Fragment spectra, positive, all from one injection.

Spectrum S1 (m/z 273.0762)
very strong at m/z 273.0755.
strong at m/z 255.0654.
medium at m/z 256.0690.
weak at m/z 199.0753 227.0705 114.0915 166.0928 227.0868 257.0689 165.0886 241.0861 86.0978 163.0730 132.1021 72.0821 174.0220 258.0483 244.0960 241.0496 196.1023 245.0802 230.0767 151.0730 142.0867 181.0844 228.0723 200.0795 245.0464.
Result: Ion C15H13O5+, likely [M+H]+ of C15H12O5; structure open. (p = 0.87). RT = 3.2 min.
Peak formulas, by exact mass: 273.0755: C15H13O5+ precursor | 255.0654: C15H11O4+ | 227.0705: C14H11O3+ | 199.0753: C13H11O2+

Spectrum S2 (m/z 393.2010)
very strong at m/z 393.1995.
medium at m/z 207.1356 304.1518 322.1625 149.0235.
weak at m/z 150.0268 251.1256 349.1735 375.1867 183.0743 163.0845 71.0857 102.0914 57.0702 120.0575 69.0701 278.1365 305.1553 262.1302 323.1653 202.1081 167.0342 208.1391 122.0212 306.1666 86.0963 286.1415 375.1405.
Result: Tentative composition C18H30N2NaO6+. (p = 0.82). RT = 3.2 min.
Peak formulas, by exact mass: 393.1995: C18H30N2NaO6+ precursor | 349.1735: C16H26N2NaO5+ | 322.1625: C15H25NNaO5+ | 304.1518: C15H23NNaO4+ | 286.1415: C15H21NNaO3+ | 278.1365: C13H21NNaO4+ | 251.1256: C12H20NaO4+ | 207.1356: C11H20NaO2+ | 202.1081: C9H16NO4+ | 183.0743: C6H12N2NaO3+ | 167.0342: C8H7O4+ | 163.0845: C7H12N2NaO+ | 149.0235: C8H5O3+ | 122.0212: C4H5NNaO2+ | 102.0914: C5H12NO+ | 86.0963: C5H12N+ | 71.0857: C5H11+ | 69.0701: C5H9+ | 57.0702: C4H9+

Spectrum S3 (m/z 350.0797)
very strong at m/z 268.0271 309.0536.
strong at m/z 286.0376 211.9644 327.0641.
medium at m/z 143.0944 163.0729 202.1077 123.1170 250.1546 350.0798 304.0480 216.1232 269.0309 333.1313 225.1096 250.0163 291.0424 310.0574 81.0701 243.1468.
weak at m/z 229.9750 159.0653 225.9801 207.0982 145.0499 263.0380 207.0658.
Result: By mass alone: 123.1170 C9H15+, 81.0701 C6H9+. RT = 3.2 min

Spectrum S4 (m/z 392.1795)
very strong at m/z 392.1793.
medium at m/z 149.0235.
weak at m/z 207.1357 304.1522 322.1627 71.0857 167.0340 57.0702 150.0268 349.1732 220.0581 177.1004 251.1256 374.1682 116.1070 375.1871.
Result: Ion C17H27N3NaO6+, likely [M+Na]+ of C17H27N3O6; structure open. Likely class: Carboxylic acids and derivatives. Another ion of the same compound would help confirm this. (p = 0.80). RT = 3.2 min.
Peak formulas, by exact mass: 392.1793: C17H27N3NaO6+ precursor | 374.1682: C17H25N3NaO5+ | 349.1732: C16H26N2NaO5+ | 322.1627: C15H25NNaO5+ | 304.1522: C15H23NNaO4+ | 251.1256: C12H20NaO4+ | 220.0581: C9H11NNaO4+ | 207.1357: C11H20NaO2+ | 177.1004: C8H14N2NaO+ | 167.0340: C8H7O4+ | 149.0235: C8H5O3+ | 116.1070: C6H14NO+ | 71.0857: C5H11+ | 57.0702: C4H9+

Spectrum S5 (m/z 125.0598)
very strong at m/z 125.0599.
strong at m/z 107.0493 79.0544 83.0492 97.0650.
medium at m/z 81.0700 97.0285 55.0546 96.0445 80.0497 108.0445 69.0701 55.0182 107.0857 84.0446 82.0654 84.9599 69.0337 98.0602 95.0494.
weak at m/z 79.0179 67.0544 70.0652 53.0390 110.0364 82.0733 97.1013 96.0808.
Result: Ion C7H9O2+, likely [M+H]+ of C7H8O2; structure open. (p = 0.86). RT = 3.2 min.
Peak formulas, by exact mass: 125.0599: C7H9O2+ precursor | 107.0493: C7H7O+ | 97.0650: C6H9O+ | 97.0285: C5H5O2+ | 95.0494: C6H7O+ | 83.0492: C5H7O+ | 81.0700: C6H9+ | 79.0544: C6H7+ | 79.0179: C5H3O+ | 69.0701: C5H9+ | 69.0337: C4H5O+ | 67.0544: C5H7+ | 55.0546: C4H7+ | 55.0182: C3H3O+ | 53.0390: C4H5+

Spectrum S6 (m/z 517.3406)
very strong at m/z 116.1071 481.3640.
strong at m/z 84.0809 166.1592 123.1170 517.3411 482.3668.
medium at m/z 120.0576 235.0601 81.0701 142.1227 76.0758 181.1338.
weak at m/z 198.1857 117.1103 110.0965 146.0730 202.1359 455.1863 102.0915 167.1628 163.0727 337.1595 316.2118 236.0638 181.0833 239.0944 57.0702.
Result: Tentative composition C27H50ClN2O5+. (p = 0.51). RT = 3.1 min.
Peak formulas, by exact mass: 517.3411: C27H50ClN2O5+ precursor | 481.3640: C27H49N2O5+ | 181.1338: C10H17N2O+ | 166.1592: C11H20N+ | 142.1227: C8H16NO+ | 123.1170: C9H15+ | 120.0576: C5H11ClN+ | 116.1071: C6H14NO+ | 84.0809: C5H10N+ | 81.0701: C6H9+ | 76.0758: C3H10NO+

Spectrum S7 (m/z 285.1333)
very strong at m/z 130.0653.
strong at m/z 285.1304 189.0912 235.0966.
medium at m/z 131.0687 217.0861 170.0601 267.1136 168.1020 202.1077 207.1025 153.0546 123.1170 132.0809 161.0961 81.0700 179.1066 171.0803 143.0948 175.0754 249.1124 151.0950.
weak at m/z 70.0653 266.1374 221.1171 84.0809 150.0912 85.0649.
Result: The ion is C14H21O6+. This scan alone may not settle the call. Some main peaks are unassigned, so the spectrum may be mixed. RT = 3.2 min

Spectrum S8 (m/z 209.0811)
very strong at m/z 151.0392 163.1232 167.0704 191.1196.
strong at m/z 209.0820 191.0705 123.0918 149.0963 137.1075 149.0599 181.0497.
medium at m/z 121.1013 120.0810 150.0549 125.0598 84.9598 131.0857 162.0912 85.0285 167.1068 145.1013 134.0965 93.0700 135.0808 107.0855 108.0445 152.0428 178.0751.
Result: Losses from the precursor: H2O to 191.0705, C2H4 to 181.0497, C2H2O to 167.0704, C2H4O2 to 149.0599. By mass alone: 149.0963 C10H13O+, 135.0808 C9H11O+, 131.0857 C10H11+, 125.0598 C7H9O2+, 107.0855 C8H11+, 93.0700 C7H9+, 85.0285 C4H5O2+. RT = 3.2 min

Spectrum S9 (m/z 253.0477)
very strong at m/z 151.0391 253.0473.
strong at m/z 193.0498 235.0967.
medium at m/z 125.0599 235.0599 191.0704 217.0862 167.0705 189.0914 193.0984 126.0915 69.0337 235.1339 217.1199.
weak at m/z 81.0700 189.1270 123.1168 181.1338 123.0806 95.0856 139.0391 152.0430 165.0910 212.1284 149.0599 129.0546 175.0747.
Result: Likely calcium adduct ion: CaC7H14N2O4Na+. (p = 0.51). RT = 3.1 min

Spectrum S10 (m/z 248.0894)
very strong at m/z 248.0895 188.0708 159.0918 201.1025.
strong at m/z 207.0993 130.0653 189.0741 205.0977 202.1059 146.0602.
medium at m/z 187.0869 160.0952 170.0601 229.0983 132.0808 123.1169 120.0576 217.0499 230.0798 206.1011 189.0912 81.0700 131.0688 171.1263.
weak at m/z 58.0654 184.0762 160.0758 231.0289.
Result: Tentative composition C11H15NNaO4+. This scan alone may not settle the call. RT = 3.1 min

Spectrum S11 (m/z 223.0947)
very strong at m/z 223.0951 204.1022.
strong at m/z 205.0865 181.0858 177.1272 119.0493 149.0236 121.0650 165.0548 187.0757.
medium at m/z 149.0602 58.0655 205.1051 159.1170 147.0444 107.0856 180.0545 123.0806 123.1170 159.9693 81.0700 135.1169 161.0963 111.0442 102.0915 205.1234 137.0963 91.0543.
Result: Tentative composition C10H16NaO4+. This scan alone may not settle the call. RT = 3.2 min

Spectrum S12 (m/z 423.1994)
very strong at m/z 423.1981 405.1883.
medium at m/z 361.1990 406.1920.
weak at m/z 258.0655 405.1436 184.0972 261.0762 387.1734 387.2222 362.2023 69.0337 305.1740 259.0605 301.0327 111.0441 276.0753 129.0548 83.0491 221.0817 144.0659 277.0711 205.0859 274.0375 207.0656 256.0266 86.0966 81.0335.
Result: Ion C20H32NaO8+, likely [M+Na]+ of C20H32O8; structure open. (p = 0.83). RT = 3.2 min.
Structure candidates for C20H32O8 [M+Na]+, most likely first: CC(=O)C1CC(O)C2C(O)C1(CC1OC(=O)C(C)(C)C1(O)CCO)CC2(C)O: 6% | CC1CCC2(O)C3(C)CC(=O)OC2(C1O)C1(O)C(C)C(O)(C(C)C)C(O)C31O: 6% | Ryanodol, CC1CCC2(O)C3(C)CC4(O)OC2(C1O)C1(O)C3(O)C(O)C(O)(C(C)C)C41C: 4% | Cincassiol B, CC1CCC2(O)C3(C)CC4(O)OC2(C1O)C1(O)C3(O)CC(O)(C(C)CO)C41C: 3% | something else: 81%
Peak formulas, by exact mass: 423.1981: C20H32NaO8+ precursor | 405.1883: C20H30NaO7+ | 361.1990: C19H30NaO5+

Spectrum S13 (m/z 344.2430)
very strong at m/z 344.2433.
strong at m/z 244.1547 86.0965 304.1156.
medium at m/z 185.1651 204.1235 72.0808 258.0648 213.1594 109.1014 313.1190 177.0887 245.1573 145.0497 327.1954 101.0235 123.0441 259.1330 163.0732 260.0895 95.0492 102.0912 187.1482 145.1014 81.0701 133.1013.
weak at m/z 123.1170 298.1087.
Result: Ion C18H34NO5+, likely [M+H]+ of C18H33NO5; structure open. Likely class: Fatty Acyls. This scan alone may not settle the call. (p = 0.89). RT = 3.2 min.
Structure candidates for C18H33NO5 [M+H]+, most likely first: CCCOC(=O)CCC(=O)OC1CC(C)(C)N(CCO)C(C)(C)C1 (in silico): 6% | CC(C)OC(=O)CCC(=O)OC1CC(C)(C)N(CCO)C(C)(C)C1 (in silico): 4% | something else: 90%
Peak formulas, by exact mass: 344.2433: C18H34NO5+ precursor | 244.1547: C12H22NO4+ | 204.1235: C9H18NO4+ | 187.1482: C14H19+ | 145.1014: C11H13+ | 145.0497: C6H9O4+ | 133.1013: C10H13+ | 123.1170: C9H15+ | 123.0441: C7H7O2+ | 109.1014: C8H13+ | 102.0912: C5H12NO+ | 101.0235: C4H5O3+ | 95.0492: C6H7O+ | 86.0965: C5H12N+ | 81.0701: C6H9+ | 72.0808: C4H10N+

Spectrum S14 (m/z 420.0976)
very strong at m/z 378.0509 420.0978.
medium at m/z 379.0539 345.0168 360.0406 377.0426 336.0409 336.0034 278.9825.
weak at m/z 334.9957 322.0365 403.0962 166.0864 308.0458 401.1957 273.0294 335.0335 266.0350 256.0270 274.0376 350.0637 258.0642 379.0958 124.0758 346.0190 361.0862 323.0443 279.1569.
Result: Likely iron adduct ion: FeC18H24N2O6+. (p = 0.83). RT = 3.3 min

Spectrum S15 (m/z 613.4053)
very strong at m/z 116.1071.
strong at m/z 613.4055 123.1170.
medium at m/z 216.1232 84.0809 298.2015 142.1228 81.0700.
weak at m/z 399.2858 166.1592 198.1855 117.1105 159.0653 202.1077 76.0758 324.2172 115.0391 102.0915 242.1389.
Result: Ion C32H57N2O9+, likely [M+H]+ of C32H56N2O9; structure open. (p = 0.78). RT = 3.2 min.
Peak formulas, by exact mass: 613.4055: C32H57N2O9+ precursor | 298.2015: C16H28NO4+ | 216.1232: C10H18NO4+ | 142.1228: C8H16NO+ | 123.1170: C9H15+ | 116.1071: C6H14NO+ | 84.0809: C5H10N+ | 81.0700: C6H9+

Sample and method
Organism or sample type: Alternaria
Acquired on: Q Exactive
Sample: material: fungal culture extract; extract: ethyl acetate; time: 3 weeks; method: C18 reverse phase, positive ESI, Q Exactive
Study: Chemical and Genetic Fungal Diversity
Repository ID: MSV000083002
